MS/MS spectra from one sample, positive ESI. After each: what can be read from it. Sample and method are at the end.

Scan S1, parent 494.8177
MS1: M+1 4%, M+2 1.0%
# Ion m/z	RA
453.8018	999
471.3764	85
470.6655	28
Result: Likely inorganic or metal-containing ion. (p = 0.65). Retention time: 5.1 min. Energy setting: 35.

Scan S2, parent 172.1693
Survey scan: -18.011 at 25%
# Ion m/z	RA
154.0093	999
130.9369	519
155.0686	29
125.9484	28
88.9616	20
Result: Ion formula probably C10H22NO+. A better scan would help confirm this. Some main peaks are unassigned, so the spectrum may be mixed. Retention time: 5.1 min. Energy setting: 35.

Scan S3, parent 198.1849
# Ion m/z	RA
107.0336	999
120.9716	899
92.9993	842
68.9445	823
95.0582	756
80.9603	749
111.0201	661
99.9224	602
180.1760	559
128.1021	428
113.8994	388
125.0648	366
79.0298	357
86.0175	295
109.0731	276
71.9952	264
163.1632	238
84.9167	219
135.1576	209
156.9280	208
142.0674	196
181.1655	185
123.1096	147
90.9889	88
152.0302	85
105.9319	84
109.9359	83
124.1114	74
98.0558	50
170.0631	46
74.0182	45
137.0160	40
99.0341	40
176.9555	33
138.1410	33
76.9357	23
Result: Ion formula probably C12H24NO+. Some main peaks are unassigned, so the spectrum may be mixed. Retention time: 5.3 min. Energy setting: 35.

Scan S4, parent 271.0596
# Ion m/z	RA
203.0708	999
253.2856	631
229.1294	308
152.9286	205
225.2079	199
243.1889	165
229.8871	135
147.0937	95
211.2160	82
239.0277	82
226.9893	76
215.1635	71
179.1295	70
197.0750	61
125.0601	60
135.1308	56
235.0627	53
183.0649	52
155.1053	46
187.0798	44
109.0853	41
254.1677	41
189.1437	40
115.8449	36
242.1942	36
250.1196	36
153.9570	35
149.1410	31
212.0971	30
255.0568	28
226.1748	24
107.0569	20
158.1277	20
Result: Ion formula probably C15H11O5+. Retention time: 5.4 min. Energy setting: 35.

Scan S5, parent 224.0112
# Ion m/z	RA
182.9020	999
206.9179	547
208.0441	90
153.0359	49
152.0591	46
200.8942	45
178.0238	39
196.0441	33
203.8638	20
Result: Likely inorganic or metal-containing ion. A better scan would help confirm this. (p = 0.78) The spectrum may be mixed. Retention time: 5.4 min. Energy setting: 35.

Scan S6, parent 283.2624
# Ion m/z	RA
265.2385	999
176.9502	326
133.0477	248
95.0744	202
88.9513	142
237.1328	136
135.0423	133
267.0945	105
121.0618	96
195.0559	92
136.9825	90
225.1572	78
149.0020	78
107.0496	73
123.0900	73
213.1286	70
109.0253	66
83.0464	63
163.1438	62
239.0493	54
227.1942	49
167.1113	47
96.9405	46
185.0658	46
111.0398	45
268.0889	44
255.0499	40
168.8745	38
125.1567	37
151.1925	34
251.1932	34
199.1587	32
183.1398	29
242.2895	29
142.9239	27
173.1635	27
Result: Ion formula probably C18H35O2+. A better scan would help confirm this. Some main peaks are unassigned, so the spectrum may be mixed. Retention time: 5.5 min. Energy setting: 35.

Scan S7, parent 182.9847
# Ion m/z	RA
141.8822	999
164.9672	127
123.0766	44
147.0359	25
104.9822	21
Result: Likely inorganic or metal-containing ion. (p = 0.65) The spectrum may be mixed. Retention time: 5.5 min. Energy setting: 35.

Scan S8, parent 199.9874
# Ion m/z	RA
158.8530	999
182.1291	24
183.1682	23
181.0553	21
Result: Likely inorganic or metal-containing ion. A better scan would help confirm this. (p = 0.78). Retention time: 5.6 min. Energy setting: 35.

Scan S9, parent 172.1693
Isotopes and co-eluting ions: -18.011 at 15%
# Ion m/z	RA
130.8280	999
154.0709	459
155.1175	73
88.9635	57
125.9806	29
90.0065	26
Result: Ion formula probably C10H22NO+. A better scan would help confirm this. Some main peaks are unassigned, so the spectrum may be mixed. Retention time: 5.6 min. Energy setting: 35.

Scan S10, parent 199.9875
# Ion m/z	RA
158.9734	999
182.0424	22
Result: Likely inorganic or metal-containing ion. A better scan would help confirm this. (p = 0.78). Retention time: 6.0 min. Energy setting: 35.

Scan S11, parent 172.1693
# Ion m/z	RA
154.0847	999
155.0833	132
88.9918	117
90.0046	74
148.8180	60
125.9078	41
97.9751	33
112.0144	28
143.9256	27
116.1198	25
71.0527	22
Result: Ion formula probably C10H22NO+. A better scan would help confirm this. Some main peaks are unassigned, so the spectrum may be mixed. Retention time: 6.0 min. Energy setting: 35.

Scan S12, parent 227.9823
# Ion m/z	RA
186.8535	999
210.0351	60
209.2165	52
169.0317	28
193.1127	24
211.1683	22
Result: Likely inorganic or metal-containing ion. A better scan would help confirm this. (p = 0.78). Retention time: 6.1 min. Energy setting: 35.

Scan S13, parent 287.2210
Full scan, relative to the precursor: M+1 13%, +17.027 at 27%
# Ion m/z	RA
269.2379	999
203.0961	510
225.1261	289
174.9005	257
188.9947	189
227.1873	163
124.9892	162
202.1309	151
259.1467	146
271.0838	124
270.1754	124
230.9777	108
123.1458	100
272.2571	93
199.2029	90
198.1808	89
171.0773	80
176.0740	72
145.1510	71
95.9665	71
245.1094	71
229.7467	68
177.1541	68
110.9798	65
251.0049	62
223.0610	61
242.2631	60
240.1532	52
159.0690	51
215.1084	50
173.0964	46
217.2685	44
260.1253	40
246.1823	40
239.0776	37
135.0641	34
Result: Ion formula probably C16H31O4+. A better scan would help confirm this. Some main peaks are unassigned, so the spectrum may be mixed. Retention time: 6.1 min. Energy setting: 35.

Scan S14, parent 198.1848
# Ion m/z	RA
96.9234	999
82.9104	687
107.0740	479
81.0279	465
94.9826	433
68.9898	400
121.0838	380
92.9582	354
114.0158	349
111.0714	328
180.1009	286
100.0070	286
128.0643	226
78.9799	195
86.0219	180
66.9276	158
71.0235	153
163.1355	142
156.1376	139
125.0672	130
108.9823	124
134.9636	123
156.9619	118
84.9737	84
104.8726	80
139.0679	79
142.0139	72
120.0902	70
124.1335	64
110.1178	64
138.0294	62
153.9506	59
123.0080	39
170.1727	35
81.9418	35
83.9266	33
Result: Ion formula probably C12H24NO+. A better scan would help confirm this. Some main peaks are unassigned, so the spectrum may be mixed. Retention time: 6.2 min. Energy setting: 35.

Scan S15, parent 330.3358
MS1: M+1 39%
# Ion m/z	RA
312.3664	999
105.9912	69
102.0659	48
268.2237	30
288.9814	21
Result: Ion formula probably C20H44NO2+. Some main peaks are unassigned, so the spectrum may be mixed. Retention time: 6.3 min. Energy setting: 35.

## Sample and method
Listed for the study as a whole: Petroselinum crispum, blank sample
Instrument: LTQ-FT (Thermo Fisher Scientific)
Sample metadata: tissue: shoot; organism: Petroselinum crispum; treatment: greenhouse grown, 15N labeled; cultivar: Paramount
Title: LC-MS analysis of parsley
Accession: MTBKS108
